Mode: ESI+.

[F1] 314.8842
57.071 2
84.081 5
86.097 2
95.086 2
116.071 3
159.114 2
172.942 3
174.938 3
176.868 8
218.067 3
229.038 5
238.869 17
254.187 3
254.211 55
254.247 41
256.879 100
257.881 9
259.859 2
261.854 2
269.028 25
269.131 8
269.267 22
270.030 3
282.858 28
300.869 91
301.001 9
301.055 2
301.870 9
Likely inorganic or metal-containing ion. (p = 0.80). Retention 5.0 min.

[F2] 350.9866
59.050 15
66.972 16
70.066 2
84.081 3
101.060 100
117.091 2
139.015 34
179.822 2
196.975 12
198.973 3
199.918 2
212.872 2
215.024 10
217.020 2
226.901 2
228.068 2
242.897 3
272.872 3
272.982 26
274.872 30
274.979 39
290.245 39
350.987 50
Tentative composition C9H18Cl3NaO4P+. The selected precursor is its M+2 isotope peak. Retention 5.0 min.

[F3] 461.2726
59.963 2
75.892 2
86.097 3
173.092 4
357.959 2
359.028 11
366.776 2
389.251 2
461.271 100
Fragments with one fitting formula: 173.092 C7H13N2O3+, 86.097 C5H12N+. Retention 5.0 min.

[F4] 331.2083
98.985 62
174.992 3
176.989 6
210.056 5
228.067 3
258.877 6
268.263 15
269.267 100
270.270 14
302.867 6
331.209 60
Tentative composition C15H32NaO6+. This ion alone may not settle the call. Much of the strong signal is not assigned to this ion. Retention 5.0 min.

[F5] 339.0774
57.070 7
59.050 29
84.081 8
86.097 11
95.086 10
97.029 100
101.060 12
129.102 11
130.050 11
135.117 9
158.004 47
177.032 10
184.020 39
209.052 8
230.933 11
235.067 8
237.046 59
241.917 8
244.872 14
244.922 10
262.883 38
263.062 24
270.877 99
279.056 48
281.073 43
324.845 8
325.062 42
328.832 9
Mass differences fit C2H4O2 to 279.056. Fragments with one fitting formula: 135.117 C10H15+, 130.050 C5H8NO3+, 129.102 C6H13N2O+, 101.060 C5H9O2+, 97.029 C5H5O2+, 95.086 C7H11+, 86.097 C5H12N+, 84.081 C5H10N+, 57.070 C4H9+. Retention 5.1 min.

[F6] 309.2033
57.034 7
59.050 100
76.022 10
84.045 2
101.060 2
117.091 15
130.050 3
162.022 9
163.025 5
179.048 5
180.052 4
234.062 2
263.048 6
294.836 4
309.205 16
Tentative composition C16H30NaO4+. The call may need more than this one scan. (p = 0.65). Retention 5.1 min.
Peak formulas, by exact mass: 309.205 C16H30NaO4+ precursor; 117.091 C6H13O2+ loss of C10H17NaO2; 59.050 C3H7O+; 57.034 C3H5O+

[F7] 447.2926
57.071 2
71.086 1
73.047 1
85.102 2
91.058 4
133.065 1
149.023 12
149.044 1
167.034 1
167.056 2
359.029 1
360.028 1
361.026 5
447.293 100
The ion is C21H44NaO8+. This ion alone may not settle the call. Retention 5.2 min.

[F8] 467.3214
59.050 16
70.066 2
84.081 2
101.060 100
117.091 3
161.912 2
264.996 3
Tentative composition C23H47O9+. (p = 0.52). Retention 5.2 min.
Peak formulas, by exact mass: 101.060 C5H9O2+; 59.050 C3H7O+
Chance of each structure for C23H46O9 [M+H]+: CC(=O)OC(C)COC(C)COC(C)COC(C)COC(C)COC(C)COC(C)CO (in silico): 11%; something else: 89%

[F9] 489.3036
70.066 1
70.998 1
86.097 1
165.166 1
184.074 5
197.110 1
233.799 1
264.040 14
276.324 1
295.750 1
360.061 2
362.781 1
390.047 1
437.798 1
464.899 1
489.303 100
Fragments with one fitting formula: 86.097 C5H12N+, 70.066 C4H8N+. Retention 5.2 min.

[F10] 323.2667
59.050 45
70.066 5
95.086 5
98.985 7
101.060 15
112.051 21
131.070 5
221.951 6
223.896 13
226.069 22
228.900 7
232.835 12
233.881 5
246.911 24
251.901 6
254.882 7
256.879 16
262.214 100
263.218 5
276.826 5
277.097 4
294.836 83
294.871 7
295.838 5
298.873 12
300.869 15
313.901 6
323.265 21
Tentative composition C17H36N2NaO2+. Retention 5.3 min.

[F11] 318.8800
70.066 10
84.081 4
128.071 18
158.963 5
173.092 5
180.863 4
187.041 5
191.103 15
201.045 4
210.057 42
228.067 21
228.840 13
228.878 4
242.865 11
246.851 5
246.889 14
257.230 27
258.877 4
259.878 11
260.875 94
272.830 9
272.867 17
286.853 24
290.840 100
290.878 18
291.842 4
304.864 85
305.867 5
Likely inorganic or metal-containing ion. (p = 0.80). Retention 5.4 min.

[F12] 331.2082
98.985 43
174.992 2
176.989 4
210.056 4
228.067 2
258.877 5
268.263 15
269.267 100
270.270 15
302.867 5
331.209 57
The ion is C15H32NaO6+. This ion alone may not settle the call. Much of the strong signal is not assigned to this ion. Retention 5.4 min.

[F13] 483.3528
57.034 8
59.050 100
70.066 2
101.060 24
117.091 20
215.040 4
Tentatively PPG (8), CC(O)COC(C)COC(C)COC(C)COC(C)COC(C)COC(C)COC(C)CO (C24H50O9, [M+H]+). (p = 0.58). Retention 5.5 min.
Peak formulas, by exact mass: 215.040 C5H11O9+; 117.091 C6H13O2+; 101.060 C5H9O2+; 59.050 C3H7O+; 57.034 C3H5O+
Chance of each structure for C24H50O9 [M+H]+: PPG (8), CC(O)COC(C)COC(C)COC(C)COC(C)COC(C)COC(C)COC(C)CO: 58%; something else: 42%

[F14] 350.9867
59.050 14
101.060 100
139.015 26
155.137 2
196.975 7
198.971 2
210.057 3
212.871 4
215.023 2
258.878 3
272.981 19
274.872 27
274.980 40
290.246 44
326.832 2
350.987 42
Tentative composition C9H18Cl3NaO4P+. The selected precursor is its M+2 isotope peak. Retention 5.5 min.

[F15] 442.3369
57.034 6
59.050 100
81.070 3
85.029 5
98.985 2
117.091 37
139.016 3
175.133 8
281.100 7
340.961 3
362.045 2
[M+NH4]+ of C21H44O8, probably PPG (7), CC(O)COC(C)COC(C)COC(C)COC(C)COC(C)COC(C)CO. Likely class: Organooxygen compounds. (p = 0.83). Retention 5.5 min.
Peak formulas, by exact mass: 175.133 C9H19O3+; 117.091 C6H13O2+; 85.029 C4H5O2+; 59.050 C3H7O+; 57.034 C3H5O+
Chance of each structure for C21H44O8 [M+NH4]+: PPG (7), CC(O)COC(C)COC(C)COC(C)COC(C)COC(C)COC(C)CO: 83%; CC(O)COCC(C)OCC(C)OCC(C)OCC(C)OCC(C)OCC(C)O: 3%; something else: 14%

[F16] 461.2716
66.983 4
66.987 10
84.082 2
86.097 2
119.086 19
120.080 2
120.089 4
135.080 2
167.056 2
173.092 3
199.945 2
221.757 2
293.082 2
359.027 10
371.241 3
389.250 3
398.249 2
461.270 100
Fragments with one fitting formula: 135.080 C9H11O+, 119.086 C9H11+, 86.097 C5H12N+. Retention 5.5 min.

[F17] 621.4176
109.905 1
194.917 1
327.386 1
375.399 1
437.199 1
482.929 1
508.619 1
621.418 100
The ion is C30H62NaO11+. This ion alone may not settle the call. Retention 5.6 min.

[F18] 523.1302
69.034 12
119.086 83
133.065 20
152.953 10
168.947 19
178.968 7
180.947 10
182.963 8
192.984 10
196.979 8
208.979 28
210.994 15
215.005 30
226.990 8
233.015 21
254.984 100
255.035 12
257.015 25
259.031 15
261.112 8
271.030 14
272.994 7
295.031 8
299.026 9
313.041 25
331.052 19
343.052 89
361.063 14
Candidate ion formulas, none certain: C24H28ClN2O7S+ 0.09. Fragments with one fitting formula: 133.065 C9H9O+, 119.086 C9H11+. Retention 5.6 min.

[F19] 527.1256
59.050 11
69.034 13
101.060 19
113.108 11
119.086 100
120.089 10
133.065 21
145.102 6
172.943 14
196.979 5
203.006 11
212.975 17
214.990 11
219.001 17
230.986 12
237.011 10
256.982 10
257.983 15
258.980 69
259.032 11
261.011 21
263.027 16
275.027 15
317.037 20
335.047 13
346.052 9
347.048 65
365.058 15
Fragments with one fitting formula: 145.102 C11H13+, 119.086 C9H11+, 113.108 C6H13N2+, 101.060 C5H9O2+, 69.034 C4H5O+. Retention 5.6 min.

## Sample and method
Species: Bathymodiolus brooksi
Instrument: Q Exactive
Preparation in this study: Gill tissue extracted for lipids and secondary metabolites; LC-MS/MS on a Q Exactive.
This injection: material: gill tissue
Dataset: Bathymodiolus comp
